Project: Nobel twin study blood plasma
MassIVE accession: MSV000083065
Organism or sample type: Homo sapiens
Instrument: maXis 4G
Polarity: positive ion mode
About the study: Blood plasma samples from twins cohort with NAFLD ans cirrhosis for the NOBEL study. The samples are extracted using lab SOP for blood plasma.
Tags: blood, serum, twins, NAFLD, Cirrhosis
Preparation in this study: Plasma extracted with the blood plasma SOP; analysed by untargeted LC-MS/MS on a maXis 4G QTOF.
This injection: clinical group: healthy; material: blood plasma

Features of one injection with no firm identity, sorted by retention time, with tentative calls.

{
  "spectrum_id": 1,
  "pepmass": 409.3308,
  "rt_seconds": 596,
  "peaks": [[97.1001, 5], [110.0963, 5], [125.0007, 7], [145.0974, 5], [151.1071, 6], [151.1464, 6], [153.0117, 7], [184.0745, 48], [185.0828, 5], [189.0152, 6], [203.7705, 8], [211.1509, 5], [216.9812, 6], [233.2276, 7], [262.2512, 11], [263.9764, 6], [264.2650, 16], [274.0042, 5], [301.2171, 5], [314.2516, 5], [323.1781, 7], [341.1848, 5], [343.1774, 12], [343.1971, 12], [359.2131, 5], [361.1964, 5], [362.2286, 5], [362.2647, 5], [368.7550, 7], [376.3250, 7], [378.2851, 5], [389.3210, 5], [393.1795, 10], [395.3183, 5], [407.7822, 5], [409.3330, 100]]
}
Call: By mass alone: 151.1071 C5H15N2O3+, 110.0963 C7H12N+.

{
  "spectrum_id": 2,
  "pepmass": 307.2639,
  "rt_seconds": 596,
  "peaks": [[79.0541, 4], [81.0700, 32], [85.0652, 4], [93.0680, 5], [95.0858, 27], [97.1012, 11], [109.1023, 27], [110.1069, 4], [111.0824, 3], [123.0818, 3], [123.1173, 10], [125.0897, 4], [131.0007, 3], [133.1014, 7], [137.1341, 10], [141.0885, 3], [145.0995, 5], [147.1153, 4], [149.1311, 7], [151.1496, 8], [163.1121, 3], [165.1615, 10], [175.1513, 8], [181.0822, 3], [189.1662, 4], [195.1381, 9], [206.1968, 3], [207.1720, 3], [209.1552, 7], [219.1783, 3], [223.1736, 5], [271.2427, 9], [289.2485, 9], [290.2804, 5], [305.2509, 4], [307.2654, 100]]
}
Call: C20H35O2+; most likely C20H34O2 as [M+H]+. No structure assigned. (p = 0.77).
Peak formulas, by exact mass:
- 79.0541: C6H7+
- 81.0700: C6H9+
- 85.0652: C5H9O+
- 95.0858: C7H11+
- 97.1012: C7H13+
- 109.1023: C8H13+
- 123.0818: C8H11O+
- 123.1173: C9H15+
- 133.1014: C10H13+
- 137.1341: C10H17+
- 151.1496: C11H19+
- 163.1121: C11H15O+
- 195.1381: C12H19O2+
- 209.1552: C13H21O2+
- 271.2427: C20H31+
- 307.2654: C20H35O2+ (precursor)

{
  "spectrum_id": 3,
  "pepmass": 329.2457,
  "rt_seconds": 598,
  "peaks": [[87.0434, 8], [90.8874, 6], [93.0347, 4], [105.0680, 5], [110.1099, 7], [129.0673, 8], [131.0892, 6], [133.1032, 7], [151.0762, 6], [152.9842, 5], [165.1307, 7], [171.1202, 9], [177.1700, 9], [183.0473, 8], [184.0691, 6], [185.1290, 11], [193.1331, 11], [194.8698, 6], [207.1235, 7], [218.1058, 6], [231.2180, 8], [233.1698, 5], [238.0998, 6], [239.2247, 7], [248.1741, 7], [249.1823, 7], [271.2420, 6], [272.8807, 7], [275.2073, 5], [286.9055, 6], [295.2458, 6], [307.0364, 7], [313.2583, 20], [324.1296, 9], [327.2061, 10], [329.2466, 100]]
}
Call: Best ion formula, uncertain: C22H33O2+. This scan alone may not settle the call.

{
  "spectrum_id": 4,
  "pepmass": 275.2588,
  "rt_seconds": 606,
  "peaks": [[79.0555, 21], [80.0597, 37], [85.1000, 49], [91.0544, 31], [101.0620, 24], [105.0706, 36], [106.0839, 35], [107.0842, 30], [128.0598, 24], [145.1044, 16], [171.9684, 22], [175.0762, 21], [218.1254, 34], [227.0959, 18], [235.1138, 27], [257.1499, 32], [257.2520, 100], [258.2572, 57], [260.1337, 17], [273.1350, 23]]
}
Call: Best ion formula, uncertain: C16H35O3+. This scan alone may not settle the call.

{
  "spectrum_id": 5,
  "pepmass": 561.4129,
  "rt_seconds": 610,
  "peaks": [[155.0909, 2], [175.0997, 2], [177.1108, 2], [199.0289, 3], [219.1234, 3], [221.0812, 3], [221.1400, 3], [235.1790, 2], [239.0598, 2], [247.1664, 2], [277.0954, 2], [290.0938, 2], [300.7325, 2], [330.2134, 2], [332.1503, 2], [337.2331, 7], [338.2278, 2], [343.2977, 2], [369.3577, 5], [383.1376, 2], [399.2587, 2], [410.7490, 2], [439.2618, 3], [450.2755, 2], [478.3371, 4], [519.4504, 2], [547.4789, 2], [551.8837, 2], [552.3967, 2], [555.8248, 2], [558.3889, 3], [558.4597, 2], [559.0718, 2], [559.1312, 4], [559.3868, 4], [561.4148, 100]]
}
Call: Best ion formula, uncertain: C32H58NaO6+. This ion alone may not settle the call.

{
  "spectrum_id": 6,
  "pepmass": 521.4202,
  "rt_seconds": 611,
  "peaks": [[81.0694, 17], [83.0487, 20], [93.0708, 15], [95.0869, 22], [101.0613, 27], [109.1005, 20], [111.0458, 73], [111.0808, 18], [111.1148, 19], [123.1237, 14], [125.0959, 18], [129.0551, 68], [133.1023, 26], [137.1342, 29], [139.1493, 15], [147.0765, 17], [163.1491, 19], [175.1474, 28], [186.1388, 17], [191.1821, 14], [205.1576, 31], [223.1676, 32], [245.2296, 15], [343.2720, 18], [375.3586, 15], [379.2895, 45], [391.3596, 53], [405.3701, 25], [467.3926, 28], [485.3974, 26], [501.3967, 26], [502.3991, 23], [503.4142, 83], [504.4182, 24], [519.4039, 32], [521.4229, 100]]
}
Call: Best ion formula, uncertain: C32H57O5+. This scan alone may not settle the call.

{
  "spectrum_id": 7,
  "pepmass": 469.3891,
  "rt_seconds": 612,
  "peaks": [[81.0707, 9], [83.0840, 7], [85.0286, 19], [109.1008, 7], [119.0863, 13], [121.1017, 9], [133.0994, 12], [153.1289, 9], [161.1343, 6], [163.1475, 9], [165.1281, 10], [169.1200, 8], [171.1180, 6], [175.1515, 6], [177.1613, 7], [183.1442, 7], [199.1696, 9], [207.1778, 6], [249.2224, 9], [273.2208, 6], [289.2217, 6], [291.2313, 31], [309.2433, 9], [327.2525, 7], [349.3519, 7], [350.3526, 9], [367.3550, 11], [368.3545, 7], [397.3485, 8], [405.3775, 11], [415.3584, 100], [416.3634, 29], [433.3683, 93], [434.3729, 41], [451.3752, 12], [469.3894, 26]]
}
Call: Best ion formula, uncertain: C28H53O5+. (p = 0.74).
Peak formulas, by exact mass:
- 81.0707: C6H9+
- 85.0286: C4H5O2+
- 109.1008: C8H13+
- 119.0863: C9H11+
- 121.1017: C9H13+
- 153.1289: C10H17O+
- 163.1475: C12H19+
- 165.1281: C11H17O+
- 171.1180: C13H15+
- 199.1696: C12H23O2+
- 249.2224: C17H29O+
- 309.2433: C19H33O3+
- 327.2525: C19H35O4+
- 397.3485: C28H45O+
- 415.3584: C28H47O2+
- 433.3683: C28H49O3+
- 469.3894: C28H53O5+ (precursor)

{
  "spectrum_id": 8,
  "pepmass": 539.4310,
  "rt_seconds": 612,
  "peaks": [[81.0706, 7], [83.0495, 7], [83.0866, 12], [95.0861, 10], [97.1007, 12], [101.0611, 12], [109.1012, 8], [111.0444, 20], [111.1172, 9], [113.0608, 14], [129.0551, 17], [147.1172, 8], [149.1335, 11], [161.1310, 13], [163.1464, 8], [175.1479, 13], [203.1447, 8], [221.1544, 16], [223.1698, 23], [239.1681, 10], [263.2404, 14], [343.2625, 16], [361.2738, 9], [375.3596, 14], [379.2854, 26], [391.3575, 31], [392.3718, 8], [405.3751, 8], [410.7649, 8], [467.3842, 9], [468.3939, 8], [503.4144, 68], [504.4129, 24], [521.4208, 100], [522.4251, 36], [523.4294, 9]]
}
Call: Best ion formula, uncertain: C32H59O6+. (p = 0.80).
Peak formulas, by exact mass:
- 81.0706: C6H9+
- 83.0495: C5H7O+
- 83.0866: C6H11+
- 95.0861: C7H11+
- 97.1007: C7H13+
- 101.0611: C5H9O2+
- 109.1012: C8H13+
- 111.0444: C6H7O2+
- 111.1172: C8H15+
- 113.0608: C6H9O2+
- 129.0551: C6H9O3+
- 147.1172: C11H15+
- 149.1335: C11H17+
- 175.1479: C13H19+
- 203.1447: C14H19O+
- 221.1544: C14H21O2+
- 223.1698: C14H23O2+
- 379.2854: C23H39O4+
- 391.3575: C26H47O2+
- 405.3751: C27H49O2+
- 503.4144: C32H55O4+
- 521.4208: C32H57O5+

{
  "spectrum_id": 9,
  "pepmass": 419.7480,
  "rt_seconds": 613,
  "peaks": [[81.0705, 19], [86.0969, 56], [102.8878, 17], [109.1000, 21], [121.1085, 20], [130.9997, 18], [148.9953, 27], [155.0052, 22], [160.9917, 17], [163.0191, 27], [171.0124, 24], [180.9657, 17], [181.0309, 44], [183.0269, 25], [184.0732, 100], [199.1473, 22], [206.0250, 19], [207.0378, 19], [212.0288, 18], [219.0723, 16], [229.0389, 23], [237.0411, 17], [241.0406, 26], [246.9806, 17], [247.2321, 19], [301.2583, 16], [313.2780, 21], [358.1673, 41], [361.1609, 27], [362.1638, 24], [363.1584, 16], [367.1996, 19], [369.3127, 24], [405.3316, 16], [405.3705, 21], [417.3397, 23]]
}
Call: By mass alone: 86.0969 C5H12N+, 81.0705 C6H9+.

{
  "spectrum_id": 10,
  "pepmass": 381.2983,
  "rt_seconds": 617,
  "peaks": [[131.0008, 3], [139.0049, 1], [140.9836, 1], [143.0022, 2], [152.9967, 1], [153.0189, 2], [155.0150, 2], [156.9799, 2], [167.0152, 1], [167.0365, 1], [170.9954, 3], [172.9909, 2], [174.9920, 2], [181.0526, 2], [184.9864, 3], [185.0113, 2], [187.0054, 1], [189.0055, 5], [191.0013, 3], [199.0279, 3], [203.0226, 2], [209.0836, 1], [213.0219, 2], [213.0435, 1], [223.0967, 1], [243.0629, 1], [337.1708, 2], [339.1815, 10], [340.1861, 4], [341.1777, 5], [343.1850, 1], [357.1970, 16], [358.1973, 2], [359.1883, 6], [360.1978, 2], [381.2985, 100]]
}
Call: The ion is C21H42NaO4+. This ion alone may not settle the call.

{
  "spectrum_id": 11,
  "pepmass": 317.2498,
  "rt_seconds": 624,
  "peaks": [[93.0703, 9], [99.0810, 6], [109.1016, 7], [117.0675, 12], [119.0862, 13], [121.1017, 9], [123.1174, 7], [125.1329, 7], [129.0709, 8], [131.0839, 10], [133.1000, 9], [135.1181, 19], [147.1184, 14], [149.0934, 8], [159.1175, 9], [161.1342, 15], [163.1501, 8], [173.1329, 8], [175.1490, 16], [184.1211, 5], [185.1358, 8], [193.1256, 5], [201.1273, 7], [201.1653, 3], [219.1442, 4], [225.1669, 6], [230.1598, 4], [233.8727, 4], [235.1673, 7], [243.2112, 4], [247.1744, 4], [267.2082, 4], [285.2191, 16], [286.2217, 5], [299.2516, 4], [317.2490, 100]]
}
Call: Best ion formula, uncertain: C21H33O2+. (p = 0.86).
Peak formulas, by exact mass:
- 93.0703: C7H9+
- 99.0810: C6H11O+
- 109.1016: C8H13+
- 119.0862: C9H11+
- 121.1017: C9H13+
- 123.1174: C9H15+
- 125.1329: C9H17+
- 129.0709: C10H9+
- 135.1181: C10H15+
- 147.1184: C11H15+
- 159.1175: C12H15+
- 161.1342: C12H17+
- 173.1329: C13H17+
- 175.1490: C13H19+
- 201.1273: C14H17O+
- 201.1653: C15H21+
- 243.2112: C18H27+
- 317.2490: C21H33O2+ (precursor)
Possible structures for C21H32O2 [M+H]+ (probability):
- 5beta-pregnan-3,20-dione, CC(=O)C1CCC2C3CCC4CC(=O)CCC4(C)C3CCC12C 10%
- C=C1CCC2C(C)(C=CC=CC)CCCC2(C)C1CC(=O)OC 5%
- C=C1CCC2C3(C)CC3CCC2(C)C1CCC(C)=CC(=O)OC 3%
- other 82%

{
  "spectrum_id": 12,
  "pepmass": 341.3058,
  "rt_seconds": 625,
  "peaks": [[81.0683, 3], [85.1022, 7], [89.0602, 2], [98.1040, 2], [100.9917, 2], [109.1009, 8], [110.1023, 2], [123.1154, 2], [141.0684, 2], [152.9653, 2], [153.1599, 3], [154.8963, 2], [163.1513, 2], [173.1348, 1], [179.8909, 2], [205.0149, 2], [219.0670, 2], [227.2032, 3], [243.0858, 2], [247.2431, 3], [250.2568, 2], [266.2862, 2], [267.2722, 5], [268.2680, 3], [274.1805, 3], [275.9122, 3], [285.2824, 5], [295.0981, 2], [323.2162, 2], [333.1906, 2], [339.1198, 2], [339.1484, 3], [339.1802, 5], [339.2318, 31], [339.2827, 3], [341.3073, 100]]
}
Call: Best ion formula, uncertain: C21H41O3+.

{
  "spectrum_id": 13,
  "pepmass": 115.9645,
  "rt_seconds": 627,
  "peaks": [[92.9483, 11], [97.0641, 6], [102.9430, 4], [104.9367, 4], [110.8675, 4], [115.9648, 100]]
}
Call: Reads as inorganic or metal-containing ion. This scan alone may not settle the call. (p = 0.65)

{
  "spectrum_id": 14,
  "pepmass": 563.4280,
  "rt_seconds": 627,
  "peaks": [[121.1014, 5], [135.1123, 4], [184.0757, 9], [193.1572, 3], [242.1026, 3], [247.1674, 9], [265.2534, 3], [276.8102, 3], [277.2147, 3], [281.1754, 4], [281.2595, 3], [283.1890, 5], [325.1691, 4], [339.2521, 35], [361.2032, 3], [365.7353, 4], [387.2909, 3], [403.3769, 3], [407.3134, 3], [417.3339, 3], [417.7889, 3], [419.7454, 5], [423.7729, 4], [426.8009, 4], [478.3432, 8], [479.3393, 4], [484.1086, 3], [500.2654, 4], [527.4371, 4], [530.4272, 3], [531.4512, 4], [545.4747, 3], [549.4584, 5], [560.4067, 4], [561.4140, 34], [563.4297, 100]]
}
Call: Best ion formula, uncertain: C32H60NaO6+. This scan alone may not settle the call.

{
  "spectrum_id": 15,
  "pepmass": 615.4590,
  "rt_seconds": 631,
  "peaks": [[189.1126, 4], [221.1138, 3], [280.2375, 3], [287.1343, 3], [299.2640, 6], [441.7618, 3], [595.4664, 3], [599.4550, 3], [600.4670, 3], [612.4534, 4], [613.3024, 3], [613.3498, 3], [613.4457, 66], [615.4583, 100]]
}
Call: Best ion formula, uncertain: C36H64NaO6+. This scan alone may not settle the call.

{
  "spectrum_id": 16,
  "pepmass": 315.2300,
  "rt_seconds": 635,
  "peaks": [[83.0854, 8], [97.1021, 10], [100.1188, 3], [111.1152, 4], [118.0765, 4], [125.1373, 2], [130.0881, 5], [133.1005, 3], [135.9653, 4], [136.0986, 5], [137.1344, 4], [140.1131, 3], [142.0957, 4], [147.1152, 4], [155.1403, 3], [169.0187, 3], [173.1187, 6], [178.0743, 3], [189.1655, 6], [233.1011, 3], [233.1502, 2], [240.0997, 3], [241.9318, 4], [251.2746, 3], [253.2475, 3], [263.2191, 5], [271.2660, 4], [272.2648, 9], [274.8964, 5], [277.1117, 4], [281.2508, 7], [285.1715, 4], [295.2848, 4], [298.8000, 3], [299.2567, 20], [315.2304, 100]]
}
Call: The ion is C19H32NaO2+. This ion alone may not settle the call.
